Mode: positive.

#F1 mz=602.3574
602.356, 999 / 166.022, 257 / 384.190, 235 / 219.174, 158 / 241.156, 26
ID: [M+Na]+ of C34H49N3O5, probably Cn1c(=O)n(Cc2cc(C(C)(C)C)c(O)c(C(C)(C)C)c2)c(=O)n(Cc2cc(C(C)(C)C)c(O)c(C(C)(C)C)c2)c1=O. Likely class: Benzene and substituted derivatives. RT 1430 s.
Assigned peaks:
m/z 166.022 C4H5N3NaO3+
m/z 219.174 C15H23O+ from *Cc1cc(C(C)(C)C)c(O)c(C(C)(C)C)c1
m/z 241.156 C15H22NaO+
m/z 384.190 C19H27N3NaO4+
m/z 602.356 precursor
Possible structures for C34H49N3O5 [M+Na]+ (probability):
77% Cn1c(=O)n(Cc2cc(C(C)(C)C)c(O)c(C(C)(C)C)c2)c(=O)n(Cc2cc(C(C)(C)C)c(O)c(C(C)(C)C)c2)c1=O
23% none of these

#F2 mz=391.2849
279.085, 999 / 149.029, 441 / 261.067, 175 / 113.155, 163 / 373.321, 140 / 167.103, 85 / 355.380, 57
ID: Ion formula probably C24H39O4+. A better scan would help confirm this. Some main peaks are unassigned, so the spectrum may be mixed. RT 1206 s.

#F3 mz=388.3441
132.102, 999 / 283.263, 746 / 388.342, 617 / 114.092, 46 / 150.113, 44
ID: [M+H]+ of C22H45NO4; probably 2-[bis(2-hydroxyethyl)amino]ethyl hexadecanoate, CCCCCCCCCCCCCCCC(=O)OCCN(CCO)CCO or a near isomer. Likely class: Fatty Acyls. RT 1451 s.
Assigned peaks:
m/z 114.092 C6H12NO+
m/z 132.102 C6H14NO2+
m/z 150.113 C6H16NO3+
m/z 283.263 C18H35O2+
m/z 388.342 precursor
Possible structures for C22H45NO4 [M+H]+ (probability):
71% 2-[bis(2-hydroxyethyl)amino]ethyl hexadecanoate, CCCCCCCCCCCCCCCC(=O)OCCN(CCO)CCO
29% none of these

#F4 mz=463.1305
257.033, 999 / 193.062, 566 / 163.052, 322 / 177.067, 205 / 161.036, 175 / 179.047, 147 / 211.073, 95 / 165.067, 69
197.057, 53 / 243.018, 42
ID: Formula candidates: C25H20FN2O6+, score 0.11. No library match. RT 1178 s.

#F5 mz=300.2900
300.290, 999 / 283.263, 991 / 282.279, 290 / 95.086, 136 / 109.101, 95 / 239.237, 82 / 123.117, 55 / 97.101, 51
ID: [M+H]+ of C18H37NO2; a weak lead is Palmitoylethanolamide, CCCCCCCCCCCCCCCC(=O)NCCO or something close to it. Likely class: Organonitrogen compounds. RT 1261 s.
Assigned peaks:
m/z 95.086 C7H11+
m/z 97.101 C7H13+
m/z 109.101 C8H13+
m/z 123.117 C9H15+
m/z 239.237 C16H31O+
m/z 282.279 C18H36NO+
m/z 283.263 C18H35O2+
m/z 300.290 precursor
Possible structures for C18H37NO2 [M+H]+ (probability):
67% Palmitoylethanolamide, CCCCCCCCCCCCCCCC(=O)NCCO
4% 2-aminoethyl hexadecanoate, CCCCCCCCCCCCCCCC(=O)OCCN
29% none of these

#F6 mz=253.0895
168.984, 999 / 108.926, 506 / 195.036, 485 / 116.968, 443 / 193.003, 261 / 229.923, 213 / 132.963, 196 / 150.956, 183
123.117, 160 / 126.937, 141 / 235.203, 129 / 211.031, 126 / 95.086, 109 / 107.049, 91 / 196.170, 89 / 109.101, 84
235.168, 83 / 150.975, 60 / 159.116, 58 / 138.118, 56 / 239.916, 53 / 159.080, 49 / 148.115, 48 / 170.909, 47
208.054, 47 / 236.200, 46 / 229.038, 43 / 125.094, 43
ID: Small ions: 123.117 C9H15+, 109.101 C8H13+, 107.049 C7H7O+, 95.086 C7H11+. Formula: undetermined. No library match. RT 1372 s.

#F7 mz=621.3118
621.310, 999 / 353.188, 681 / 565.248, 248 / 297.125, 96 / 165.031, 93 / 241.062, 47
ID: Ion formula probably C33H51O7P2+. RT 1295 s.
Assigned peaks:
m/z 165.031 C5H10O4P+
m/z 241.062 C11H14O4P+
m/z 297.125 C15H22O4P+
m/z 353.188 C19H30O4P+
m/z 565.248 C29H43O7P2+
m/z 621.310 precursor
Possible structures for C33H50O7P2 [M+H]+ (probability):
14% CC(C)(C)c1ccc(OP2(=O)OCC3(CO2)COP(=O)(c2ccc(C(C)(C)C)cc2C(C)(C)C)OC3)c(C(C)(C)C)c1 (in silico)
86% none of these

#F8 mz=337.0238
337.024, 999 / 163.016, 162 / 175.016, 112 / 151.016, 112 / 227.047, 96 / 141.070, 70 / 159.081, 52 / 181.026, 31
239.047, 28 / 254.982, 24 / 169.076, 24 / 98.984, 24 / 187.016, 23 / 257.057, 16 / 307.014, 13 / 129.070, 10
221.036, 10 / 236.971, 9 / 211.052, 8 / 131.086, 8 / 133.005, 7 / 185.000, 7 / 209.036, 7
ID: Reads as calcium adduct ion (CaC13H13O8+). RT 1290 s.

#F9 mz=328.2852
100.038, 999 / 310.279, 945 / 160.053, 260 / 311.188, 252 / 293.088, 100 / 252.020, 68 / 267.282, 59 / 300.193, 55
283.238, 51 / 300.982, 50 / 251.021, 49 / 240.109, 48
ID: Ion formula probably C19H38NO3+. RT 1306 s.

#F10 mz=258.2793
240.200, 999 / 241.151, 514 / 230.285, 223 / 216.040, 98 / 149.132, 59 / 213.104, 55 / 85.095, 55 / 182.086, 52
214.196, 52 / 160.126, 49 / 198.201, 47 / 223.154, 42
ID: Precursor loses CO to 230.285. Formula: undetermined. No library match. RT 1366 s.

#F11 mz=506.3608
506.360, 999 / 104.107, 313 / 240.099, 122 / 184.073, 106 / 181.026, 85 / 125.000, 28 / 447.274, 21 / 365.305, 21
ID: C26H53NO6P+; most likely C26H52NO6P as [M+H]+. No structure assigned. Likely class: Glycerophospholipids. RT 1216 s.
Assigned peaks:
m/z 104.107 C5H14NO+
m/z 125.000 C2H6O4P+
m/z 181.026 C5H10O5P+
m/z 184.073 C5H15NO4P+
m/z 240.099 C8H19NO5P+
m/z 365.305 C23H41O3+
m/z 506.360 precursor

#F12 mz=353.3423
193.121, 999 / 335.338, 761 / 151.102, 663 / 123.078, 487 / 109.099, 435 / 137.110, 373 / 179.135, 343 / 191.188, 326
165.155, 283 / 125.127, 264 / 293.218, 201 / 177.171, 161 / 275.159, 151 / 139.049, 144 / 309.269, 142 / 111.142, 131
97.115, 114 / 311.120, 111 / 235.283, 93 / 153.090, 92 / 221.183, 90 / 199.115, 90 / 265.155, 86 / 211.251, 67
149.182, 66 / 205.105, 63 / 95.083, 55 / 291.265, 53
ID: Composition C23H45O2+; not identified further. A better scan would help confirm this. RT 1347 s.

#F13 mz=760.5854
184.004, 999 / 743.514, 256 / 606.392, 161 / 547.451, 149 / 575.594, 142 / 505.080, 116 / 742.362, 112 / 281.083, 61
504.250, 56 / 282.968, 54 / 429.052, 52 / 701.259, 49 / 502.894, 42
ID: Composition C42H83NO8P+; not identified further. A better scan would help confirm this. RT 1244 s.

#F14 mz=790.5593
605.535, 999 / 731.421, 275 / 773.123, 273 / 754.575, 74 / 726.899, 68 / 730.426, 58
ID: Tentatively the lipid PC 34:2;O2 (C42H81NO10P, [M]+). RT 1319 s.
Assigned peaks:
m/z 605.535 C35H73O7+

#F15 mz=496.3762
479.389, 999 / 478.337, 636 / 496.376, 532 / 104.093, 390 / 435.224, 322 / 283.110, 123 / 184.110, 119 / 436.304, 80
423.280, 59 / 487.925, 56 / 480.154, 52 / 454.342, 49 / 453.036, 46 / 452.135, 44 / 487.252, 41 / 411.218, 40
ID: Composition C25H55NO6P+; not identified further. A better scan would help confirm this. RT 1357 s.

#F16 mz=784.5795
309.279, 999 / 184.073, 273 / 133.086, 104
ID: C40H82NO13+; most likely C40H78O13 as [M+NH4]+. No structure assigned. RT 1343 s.
Assigned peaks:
m/z 133.086 C6H13O3+
m/z 184.073 C9H12O4+•
m/z 309.279 C20H37O2+
Possible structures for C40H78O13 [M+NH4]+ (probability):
18% CCCCCCCCC=CCCCCCCCC(=O)OCCOCCOCCOCCOCCOCCOCCOCCOCCOCCOCCO (in silico)
82% none of these

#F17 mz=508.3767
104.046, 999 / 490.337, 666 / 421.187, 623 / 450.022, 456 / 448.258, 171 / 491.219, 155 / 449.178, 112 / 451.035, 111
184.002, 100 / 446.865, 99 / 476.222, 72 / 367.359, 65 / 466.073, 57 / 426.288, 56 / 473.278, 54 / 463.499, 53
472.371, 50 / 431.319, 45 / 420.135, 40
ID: Ion formula probably C26H55NO6P+. RT 1222 s.

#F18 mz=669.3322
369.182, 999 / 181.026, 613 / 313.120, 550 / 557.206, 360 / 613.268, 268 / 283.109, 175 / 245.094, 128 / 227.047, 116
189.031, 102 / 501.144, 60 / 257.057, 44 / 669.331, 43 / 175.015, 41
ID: Precursor loses C4H8 to 613.268. Formula candidates: C41H46N2NaO5+, score 0.13. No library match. RT 1410 s.

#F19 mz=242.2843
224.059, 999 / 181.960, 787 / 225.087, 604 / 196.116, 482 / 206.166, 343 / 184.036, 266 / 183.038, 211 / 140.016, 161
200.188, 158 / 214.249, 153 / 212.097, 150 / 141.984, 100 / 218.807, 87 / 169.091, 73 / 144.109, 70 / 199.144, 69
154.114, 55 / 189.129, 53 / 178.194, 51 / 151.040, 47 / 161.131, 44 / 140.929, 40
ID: Ion formula probably C16H36N+. RT 1202 s.

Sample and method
Species: Homo sapiens
Acquired on: LTQ Orbitrap Velos
Run details: method: lipidomics LC-MS/MS, positive mode, C18 column, LTQ Orbitrap Velos; material: cultured lung cells, lipid extract; time: 12 h; treatment: mock infection; extract: MPLEx chloroform/methanol, organic phase (lipids); strain: Calu-3
Data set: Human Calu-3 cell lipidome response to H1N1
Keywords: omics, lipidomics, H7N9
